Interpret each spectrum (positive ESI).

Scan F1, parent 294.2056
62.9354	47
68.8944	50
78.9978	64
92.0218	58
95.0836	48
103.0482	48
105.0704	54	C8H9+
112.8806	56
115.0495	56
118.0647	59	C8H8N+
119.0059	50
119.0558	46
119.0775	51
120.0802	50	C8H10N+
123.0462	58
130.0720	51
134.1056	53
135.0468	68
146.0226	47
148.0754	178	C9H10NO+
148.8427	46
148.9931	47
149.0538	56
160.8084	47
164.0706	999	C9H10NO2+
165.0769	583
166.0857	92	C9H12NO2+
167.0678	51
177.0762	53
178.9998	74
187.1135	44
191.1526	64
254.1073	45
275.2077	48
291.1541	51
292.1899	46
Likely formula C17H27NO3 ([M+H]+, ion C17H28NO3+). Retention 271 s.

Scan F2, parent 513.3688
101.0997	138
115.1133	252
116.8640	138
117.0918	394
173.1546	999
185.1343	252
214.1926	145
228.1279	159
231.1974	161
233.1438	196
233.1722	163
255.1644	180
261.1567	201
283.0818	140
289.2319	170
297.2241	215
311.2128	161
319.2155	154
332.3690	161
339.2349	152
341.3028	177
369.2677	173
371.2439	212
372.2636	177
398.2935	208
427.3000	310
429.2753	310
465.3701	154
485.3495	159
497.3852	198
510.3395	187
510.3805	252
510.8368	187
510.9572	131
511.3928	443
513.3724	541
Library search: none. No formula scored well. Low-mass fragments fit 173.1546 C10H21O2+, 117.0918 C6H13O2+. Retention 453 s.

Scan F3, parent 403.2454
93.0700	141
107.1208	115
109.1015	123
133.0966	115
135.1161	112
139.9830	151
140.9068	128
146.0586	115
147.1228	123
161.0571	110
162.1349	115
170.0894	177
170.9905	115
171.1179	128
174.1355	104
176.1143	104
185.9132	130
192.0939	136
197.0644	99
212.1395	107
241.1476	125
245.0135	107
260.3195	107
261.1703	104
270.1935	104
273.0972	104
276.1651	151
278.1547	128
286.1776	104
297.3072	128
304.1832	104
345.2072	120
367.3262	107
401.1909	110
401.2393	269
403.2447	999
Best ion formula, uncertain: C22H36NaO5+. Some main peaks are unassigned, so the spectrum may be mixed. Retention 328 s.

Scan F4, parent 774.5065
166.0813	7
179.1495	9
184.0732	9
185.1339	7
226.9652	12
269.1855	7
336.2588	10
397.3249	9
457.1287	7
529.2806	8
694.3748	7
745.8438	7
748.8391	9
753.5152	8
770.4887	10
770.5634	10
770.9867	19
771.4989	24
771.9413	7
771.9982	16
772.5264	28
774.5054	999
Best ion formula, uncertain: C44H73NO8P+. Retention 449 s.

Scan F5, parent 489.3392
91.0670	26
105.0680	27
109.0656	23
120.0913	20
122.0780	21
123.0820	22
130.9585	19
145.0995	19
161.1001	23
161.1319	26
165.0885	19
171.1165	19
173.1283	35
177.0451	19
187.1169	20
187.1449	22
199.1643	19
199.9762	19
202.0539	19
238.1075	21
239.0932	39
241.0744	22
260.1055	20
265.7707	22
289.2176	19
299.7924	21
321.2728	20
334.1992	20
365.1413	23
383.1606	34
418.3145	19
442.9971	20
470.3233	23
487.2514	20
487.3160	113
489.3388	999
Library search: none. No formula scored well. Low-mass fragments fit 171.1165 C13H15+, 161.1319 C12H17+, 109.0656 C7H9O+. Retention 338 s.

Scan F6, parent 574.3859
317.1696	999	C14H25N2O6+
318.1698	226	C18H24NO4+
319.1816	45
571.3776	43
571.4475	44
572.4455	43
Best ion formula, uncertain: C32H52N3O6+. Retention 492 s.

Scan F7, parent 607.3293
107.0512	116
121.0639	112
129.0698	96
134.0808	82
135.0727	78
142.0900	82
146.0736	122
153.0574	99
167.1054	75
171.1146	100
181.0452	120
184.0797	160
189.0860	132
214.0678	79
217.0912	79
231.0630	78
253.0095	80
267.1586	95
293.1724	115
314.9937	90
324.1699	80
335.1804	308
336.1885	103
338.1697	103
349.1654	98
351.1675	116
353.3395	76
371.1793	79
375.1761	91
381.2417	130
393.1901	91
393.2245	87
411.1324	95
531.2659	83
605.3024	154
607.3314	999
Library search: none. No formula scored well. Low-mass fragments fit 134.0808 C5H12NO3+, 129.0698 C10H9+. Retention 236 s.

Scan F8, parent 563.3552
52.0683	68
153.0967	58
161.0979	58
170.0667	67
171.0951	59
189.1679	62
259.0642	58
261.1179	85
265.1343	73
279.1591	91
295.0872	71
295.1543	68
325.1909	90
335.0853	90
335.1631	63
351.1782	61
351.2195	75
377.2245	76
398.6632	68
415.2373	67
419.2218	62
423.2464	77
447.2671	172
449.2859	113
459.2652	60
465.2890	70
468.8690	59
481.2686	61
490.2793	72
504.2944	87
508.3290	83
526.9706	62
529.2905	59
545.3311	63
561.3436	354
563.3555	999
Best ion formula, uncertain: C30H52NaO8+. This scan alone may not settle the call. Retention 261 s.

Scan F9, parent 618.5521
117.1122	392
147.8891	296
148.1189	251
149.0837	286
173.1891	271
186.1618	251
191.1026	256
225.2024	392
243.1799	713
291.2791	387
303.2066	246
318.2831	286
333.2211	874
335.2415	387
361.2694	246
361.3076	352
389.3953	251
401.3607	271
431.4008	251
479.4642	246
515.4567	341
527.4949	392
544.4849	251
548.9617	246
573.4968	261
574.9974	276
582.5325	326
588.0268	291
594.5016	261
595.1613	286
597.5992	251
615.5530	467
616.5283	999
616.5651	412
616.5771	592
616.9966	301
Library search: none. No formula scored well. Mass differences fit 2 H2O to 582.5325, C2H7N to 573.4968. Low-mass fragments fit 173.1891 C11H25O+. Retention 501 s.

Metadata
Species named by the depositors: Homo sapiens
Mass spectrometer: maXis
Preparation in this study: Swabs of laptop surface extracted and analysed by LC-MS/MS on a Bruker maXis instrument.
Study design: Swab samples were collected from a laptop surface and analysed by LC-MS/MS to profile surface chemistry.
This injection: material: laptop surface swab; setting: laptop surface
Dataset: laptop v3
